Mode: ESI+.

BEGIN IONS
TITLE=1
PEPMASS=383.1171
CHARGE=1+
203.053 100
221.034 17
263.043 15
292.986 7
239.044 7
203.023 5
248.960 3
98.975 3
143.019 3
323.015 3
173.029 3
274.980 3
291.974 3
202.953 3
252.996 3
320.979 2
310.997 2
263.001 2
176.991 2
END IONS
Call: Mass differences fit C6H12O6 to 203.053. Best ion formula, uncertain: C12H24NaO12+. tR 20 s.

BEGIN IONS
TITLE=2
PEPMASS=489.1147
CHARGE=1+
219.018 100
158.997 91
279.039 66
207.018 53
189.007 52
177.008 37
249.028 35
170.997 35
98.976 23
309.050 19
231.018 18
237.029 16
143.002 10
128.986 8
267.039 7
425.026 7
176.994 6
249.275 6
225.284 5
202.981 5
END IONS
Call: Mass differences fit C6H12O6 to 309.050. Candidate ion formulas, none certain: C14H27N4O11P2+ (score 0.29, explains 93%); C13H31O15P2+ (score 0.13, explains 93%). tR 23 s.

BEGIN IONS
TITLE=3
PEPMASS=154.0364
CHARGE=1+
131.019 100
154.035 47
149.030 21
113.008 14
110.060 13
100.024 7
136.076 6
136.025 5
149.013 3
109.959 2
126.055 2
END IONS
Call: No confident match or formula. tR 24 s.

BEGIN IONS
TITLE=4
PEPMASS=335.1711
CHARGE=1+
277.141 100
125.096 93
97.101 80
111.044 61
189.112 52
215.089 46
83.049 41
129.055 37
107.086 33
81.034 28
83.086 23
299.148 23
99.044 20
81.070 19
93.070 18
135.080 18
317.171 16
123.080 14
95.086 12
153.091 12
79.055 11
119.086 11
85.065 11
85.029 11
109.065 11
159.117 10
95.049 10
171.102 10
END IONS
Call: Mass differences fit C6H10O4 to 189.112. Ion C15H27O8+, likely [M+H]+ of C15H26O8; structure open. tR 187 s.

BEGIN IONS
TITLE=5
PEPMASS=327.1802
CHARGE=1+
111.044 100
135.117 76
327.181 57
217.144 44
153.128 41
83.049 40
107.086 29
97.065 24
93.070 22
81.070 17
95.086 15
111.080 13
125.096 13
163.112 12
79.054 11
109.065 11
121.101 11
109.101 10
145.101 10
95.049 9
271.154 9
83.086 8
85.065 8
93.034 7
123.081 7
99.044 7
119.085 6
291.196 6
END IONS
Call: Best ion formula, uncertain: C17H27O6+. A better scan would help confirm this. tR 217 s.

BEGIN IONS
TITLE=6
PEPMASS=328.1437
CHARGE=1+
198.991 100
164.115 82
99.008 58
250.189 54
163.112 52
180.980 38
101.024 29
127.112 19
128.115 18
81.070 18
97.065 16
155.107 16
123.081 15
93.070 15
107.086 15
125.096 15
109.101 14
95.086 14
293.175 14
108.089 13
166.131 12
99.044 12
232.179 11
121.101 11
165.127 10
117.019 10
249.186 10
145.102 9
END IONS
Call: Small ions: 163.112 C11H15O+, 101.024 C4H5O3+, 99.008 C4H3O3+. tR 235 s.

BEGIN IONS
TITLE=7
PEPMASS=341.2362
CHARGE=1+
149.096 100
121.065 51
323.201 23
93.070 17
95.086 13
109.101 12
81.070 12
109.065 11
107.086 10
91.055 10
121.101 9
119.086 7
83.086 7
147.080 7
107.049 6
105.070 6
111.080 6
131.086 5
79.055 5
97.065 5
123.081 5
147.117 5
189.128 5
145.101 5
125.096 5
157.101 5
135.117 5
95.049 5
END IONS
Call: Small ions: 121.065 C8H9O+, 95.086 C7H11+, 93.070 C7H9+. tR 322 s.

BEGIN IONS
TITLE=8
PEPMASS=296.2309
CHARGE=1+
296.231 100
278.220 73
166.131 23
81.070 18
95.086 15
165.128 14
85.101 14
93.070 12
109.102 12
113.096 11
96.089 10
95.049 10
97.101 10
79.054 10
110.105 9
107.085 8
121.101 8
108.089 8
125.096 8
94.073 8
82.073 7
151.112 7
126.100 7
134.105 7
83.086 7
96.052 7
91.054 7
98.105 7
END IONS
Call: Mass differences fit H2O to 278.220. Ion C18H31O3+, likely [M+H]+ of C18H30O3; structure open. What was isolated is the M+1 isotope of that ion. tR 339 s.

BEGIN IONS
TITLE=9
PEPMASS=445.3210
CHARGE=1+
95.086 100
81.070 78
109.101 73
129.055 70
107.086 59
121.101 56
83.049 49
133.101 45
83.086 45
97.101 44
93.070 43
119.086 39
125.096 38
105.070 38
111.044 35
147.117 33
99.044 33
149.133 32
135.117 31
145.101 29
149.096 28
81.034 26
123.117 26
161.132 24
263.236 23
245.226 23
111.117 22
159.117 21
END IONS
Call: Small ions: 109.101 C8H13+, 95.086 C7H11+, 81.070 C6H9+. Candidate ion formulas, none certain: C22H45N4O3S+ (score 0.28, explains 100%). tR 340 s.

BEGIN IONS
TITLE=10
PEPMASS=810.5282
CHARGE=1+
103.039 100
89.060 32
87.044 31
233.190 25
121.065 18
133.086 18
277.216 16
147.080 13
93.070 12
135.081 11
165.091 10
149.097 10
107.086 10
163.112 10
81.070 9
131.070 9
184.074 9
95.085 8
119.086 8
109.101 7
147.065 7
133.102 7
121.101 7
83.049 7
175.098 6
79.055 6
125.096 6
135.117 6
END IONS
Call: Small ions: 103.039 C4H7O3+, 89.060 C4H9O2+, 87.044 C4H7O2+. tR 360 s.

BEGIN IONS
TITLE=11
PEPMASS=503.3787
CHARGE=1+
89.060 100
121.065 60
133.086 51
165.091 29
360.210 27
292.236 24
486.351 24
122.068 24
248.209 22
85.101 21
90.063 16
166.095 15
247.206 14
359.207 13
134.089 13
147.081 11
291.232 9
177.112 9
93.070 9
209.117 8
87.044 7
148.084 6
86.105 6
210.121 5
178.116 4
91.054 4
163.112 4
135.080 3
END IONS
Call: Mass differences fit NH3 to 486.351. Ion C27H52NO7+, likely [M+NH4]+ of C27H48O7; structure open. What was isolated is the M+1 isotope of that ion. tR 386 s.

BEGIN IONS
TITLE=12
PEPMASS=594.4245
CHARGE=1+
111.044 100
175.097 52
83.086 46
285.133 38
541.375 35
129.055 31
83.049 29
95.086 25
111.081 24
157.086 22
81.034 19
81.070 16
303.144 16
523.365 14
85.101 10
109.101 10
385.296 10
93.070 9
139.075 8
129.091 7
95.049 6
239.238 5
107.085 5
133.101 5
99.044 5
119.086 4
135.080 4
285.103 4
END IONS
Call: Small ions: 129.055 C6H9O3+, 111.044 C6H7O2+, 83.086 C6H11+. tR 409 s.

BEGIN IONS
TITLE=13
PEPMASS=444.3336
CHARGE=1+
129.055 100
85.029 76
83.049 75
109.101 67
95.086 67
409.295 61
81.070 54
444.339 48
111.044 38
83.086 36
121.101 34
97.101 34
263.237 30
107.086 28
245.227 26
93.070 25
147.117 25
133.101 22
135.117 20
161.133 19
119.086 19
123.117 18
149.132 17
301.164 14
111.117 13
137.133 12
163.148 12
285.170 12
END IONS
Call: Mass differences fit H2O + NH3 to 409.295. Ion C24H46NO6+, likely [M+NH4]+ of C24H42O6; structure open. A better scan would help confirm this. tR 409 s.

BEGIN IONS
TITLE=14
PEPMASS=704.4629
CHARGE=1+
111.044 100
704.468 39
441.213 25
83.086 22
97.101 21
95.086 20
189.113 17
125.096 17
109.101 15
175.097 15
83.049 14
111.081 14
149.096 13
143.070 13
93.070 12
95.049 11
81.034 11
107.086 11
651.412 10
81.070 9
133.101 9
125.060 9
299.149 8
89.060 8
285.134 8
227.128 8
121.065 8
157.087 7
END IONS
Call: Small ions: 111.044 C6H7O2+, 97.101 C7H13+, 83.086 C6H11+. tR 427 s.

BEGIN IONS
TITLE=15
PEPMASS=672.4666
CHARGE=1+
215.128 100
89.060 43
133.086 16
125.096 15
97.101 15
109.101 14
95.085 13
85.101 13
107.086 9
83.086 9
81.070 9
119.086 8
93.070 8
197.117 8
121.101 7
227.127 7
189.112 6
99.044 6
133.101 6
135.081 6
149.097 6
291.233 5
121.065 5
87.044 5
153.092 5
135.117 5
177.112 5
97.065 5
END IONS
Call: Best ion formula, uncertain: C36H66NO10+. This ion alone may not settle the call. tR 428 s.

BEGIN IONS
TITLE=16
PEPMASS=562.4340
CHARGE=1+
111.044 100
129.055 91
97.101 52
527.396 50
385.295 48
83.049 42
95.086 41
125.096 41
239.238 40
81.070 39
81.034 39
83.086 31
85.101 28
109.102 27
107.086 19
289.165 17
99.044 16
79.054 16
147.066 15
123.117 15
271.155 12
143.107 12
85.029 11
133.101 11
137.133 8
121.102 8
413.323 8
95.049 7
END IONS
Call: Mass differences fit H2O + NH3 to 527.396. Small ions: 129.055 C6H9O3+, 111.044 C6H7O2+, 97.101 C7H13+. Candidate ion formulas, none certain: C30H60NO8+ (score 0.35, explains 100%). tR 447 s.

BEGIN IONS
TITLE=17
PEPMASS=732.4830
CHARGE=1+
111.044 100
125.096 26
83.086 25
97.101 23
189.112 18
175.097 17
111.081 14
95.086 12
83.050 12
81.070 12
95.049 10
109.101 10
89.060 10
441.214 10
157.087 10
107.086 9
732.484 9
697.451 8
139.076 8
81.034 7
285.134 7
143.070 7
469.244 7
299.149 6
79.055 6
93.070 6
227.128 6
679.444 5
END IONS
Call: Small ions: 111.044 C6H7O2+, 97.101 C7H13+, 83.086 C6H11+. Candidate ion formulas, none certain: C38H71NO10P+ (score 0.74, explains 96%); C45H66NO7+ (score 0.09, explains 96%). The first would be C38H70NO10P as [M+H]+. tR 447 s.

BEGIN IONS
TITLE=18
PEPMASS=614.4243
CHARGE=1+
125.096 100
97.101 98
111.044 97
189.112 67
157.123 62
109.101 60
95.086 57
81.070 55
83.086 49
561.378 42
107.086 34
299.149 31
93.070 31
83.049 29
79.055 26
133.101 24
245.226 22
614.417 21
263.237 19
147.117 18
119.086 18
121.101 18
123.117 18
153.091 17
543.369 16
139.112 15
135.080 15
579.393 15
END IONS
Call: Small ions: 157.123 C9H17O2+, 111.044 C6H7O2+, 97.101 C7H13+. Candidate ion formulas, none certain: C37H60NO4S+ (score 0.09, explains 96%). tR 448 s.

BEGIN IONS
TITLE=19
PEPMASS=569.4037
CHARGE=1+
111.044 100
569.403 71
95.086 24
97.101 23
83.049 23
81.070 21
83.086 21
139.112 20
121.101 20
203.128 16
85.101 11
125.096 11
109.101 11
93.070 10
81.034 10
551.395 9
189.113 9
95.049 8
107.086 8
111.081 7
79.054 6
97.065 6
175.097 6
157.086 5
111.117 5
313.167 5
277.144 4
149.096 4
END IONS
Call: Small ions: 111.044 C6H7O2+, 97.101 C7H13+, 95.086 C7H11+. Candidate ion formulas, none certain: C32H57O8+ (score 0.69, explains 100%); C30H58NaO8+ (score 0.20, explains 96%). The first would be C32H56O8 as [M+H]+. tR 461 s.

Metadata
Study organism: Homo sapiens
Acquired on: Q Exactive
Setting: house
Extract: ethanol
Material: surface swab
Data set: Homechem LCMS data
